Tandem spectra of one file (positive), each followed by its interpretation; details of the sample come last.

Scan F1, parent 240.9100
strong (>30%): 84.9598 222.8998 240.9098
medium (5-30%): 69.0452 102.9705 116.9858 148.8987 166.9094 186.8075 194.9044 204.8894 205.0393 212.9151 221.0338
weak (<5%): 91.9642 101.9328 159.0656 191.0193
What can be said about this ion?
Likely inorganic or metal-containing ion. (p = 0.80). RT = 0.3 min

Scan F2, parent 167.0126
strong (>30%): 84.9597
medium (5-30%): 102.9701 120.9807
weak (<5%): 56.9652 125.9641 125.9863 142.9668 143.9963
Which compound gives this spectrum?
Likely inorganic or metal-containing ion. (p = 0.80). RT = 3.2 min

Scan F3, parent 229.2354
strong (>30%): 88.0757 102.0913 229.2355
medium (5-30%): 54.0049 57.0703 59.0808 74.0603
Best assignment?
Tentatively Tetradecanamide, CCCCCCCCCCCCCC(N)=O or a related isomer (C14H29NO, [M+H]+). Class: Fatty Acyls. The selected precursor is its M+1 isotope peak. (p = 0.58). RT = 6.8 min

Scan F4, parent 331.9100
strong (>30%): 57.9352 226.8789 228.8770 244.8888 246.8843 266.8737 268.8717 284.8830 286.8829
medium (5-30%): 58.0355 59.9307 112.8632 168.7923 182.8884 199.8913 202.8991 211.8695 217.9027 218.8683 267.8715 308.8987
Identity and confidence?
Likely inorganic or metal-containing ion. (p = 0.80). RT = 11.9 min

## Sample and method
Mass spectrometer: Q Exactive
Study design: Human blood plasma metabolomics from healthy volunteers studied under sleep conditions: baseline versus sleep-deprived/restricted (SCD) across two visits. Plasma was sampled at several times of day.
Method: C18 positive mode Q Exactive
Run type: blank
Study: ONR Primary - Human-Plasma
